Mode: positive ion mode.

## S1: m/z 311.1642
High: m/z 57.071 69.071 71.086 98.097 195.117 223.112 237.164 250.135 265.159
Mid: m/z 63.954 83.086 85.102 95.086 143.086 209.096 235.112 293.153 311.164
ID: Fragments with one fitting formula: 143.086 C11H11+, 98.097 C6H12N+, 95.086 C7H11+, 85.102 C6H13+, 83.086 C6H11+, 71.086 C5H11+, 69.071 C5H9+, 57.071 C4H9+. Formula: undetermined. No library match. tR 502 s.

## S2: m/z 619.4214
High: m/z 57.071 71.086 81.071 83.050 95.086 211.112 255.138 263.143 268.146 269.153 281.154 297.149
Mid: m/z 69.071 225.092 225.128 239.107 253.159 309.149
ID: Fragments with one fitting formula: 95.086 C7H11+, 83.050 C5H7O+, 81.071 C6H9+, 71.086 C5H11+, 69.071 C5H9+, 57.071 C4H9+. Formula: undetermined. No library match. tR 505 s.

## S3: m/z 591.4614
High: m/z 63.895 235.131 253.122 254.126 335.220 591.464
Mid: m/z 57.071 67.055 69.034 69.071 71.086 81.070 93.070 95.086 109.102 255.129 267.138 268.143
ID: Fragments with one fitting formula: 109.102 C8H13+, 95.086 C7H11+, 93.070 C7H9+, 81.070 C6H9+, 71.086 C5H11+, 69.071 C5H9+, 69.034 C4H5O+, 67.055 C5H7+, 57.071 C4H9+. Formula: undetermined. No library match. tR 509 s.

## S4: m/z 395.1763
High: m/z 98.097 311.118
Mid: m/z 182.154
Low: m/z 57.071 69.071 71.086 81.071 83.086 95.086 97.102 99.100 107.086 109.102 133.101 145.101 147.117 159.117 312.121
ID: Fragments with one fitting formula: 159.117 C12H15+, 145.101 C11H13+, 109.102 C8H13+, 98.097 C6H12N+, 95.086 C7H11+, 83.086 C6H11+, 81.071 C6H9+, 69.071 C5H9+, 57.071 C4H9+. Formula: undetermined. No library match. tR 510 s.

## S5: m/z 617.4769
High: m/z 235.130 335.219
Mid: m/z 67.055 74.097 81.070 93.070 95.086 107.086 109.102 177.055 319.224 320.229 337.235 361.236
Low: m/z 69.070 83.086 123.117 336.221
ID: Fragments with one fitting formula: 123.117 C9H15+, 109.102 C8H13+, 107.086 C8H11+, 95.086 C7H11+, 93.070 C7H9+, 83.086 C6H11+, 81.070 C6H9+, 74.097 C4H12N+, 69.070 C5H9+, 67.055 C5H7+. Formula: undetermined. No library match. tR 511 s.

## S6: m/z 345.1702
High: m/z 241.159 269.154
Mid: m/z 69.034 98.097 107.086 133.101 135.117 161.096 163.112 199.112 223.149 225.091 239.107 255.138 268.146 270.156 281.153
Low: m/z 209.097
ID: Fragments with one fitting formula: 163.112 C11H15O+, 135.117 C10H15+, 133.101 C10H13+, 107.086 C8H11+, 98.097 C6H12N+, 69.034 C4H5O+. Formula: undetermined. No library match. tR 512 s.

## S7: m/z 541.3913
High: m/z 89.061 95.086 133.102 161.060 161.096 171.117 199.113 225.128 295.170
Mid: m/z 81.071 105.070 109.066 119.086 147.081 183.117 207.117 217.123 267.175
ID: Fragments with one fitting formula: 171.117 C13H15+, 133.102 C10H13+, 119.086 C9H11+, 109.066 C7H9O+, 105.070 C8H9+, 95.086 C7H11+, 89.061 C4H9O2+, 81.071 C6H9+. Often a marker: 89.061 (polyethylene glycol unit); isomers are possible. Formula: undetermined. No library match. tR 513 s.

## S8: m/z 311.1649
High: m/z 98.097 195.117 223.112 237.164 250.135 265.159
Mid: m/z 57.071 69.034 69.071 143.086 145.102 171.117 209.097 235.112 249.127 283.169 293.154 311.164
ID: Fragments with one fitting formula: 171.117 C13H15+, 145.102 C11H13+, 143.086 C11H11+, 98.097 C6H12N+, 69.071 C5H9+, 69.034 C4H5O+, 57.071 C4H9+. Formula: undetermined. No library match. tR 514 s.

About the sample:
Organism: Euphorbiaceae
Instrument: Q-Exactive Plus
Preparation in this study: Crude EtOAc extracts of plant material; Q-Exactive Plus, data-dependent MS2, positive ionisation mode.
Extract: ethyl acetate
Material: plant crude extract
Method: Q-Exactive Plus, ddMS2, positive mode
Setting: New Caledonia
Project: New Caledonian Euphorbiaceae part1
Repository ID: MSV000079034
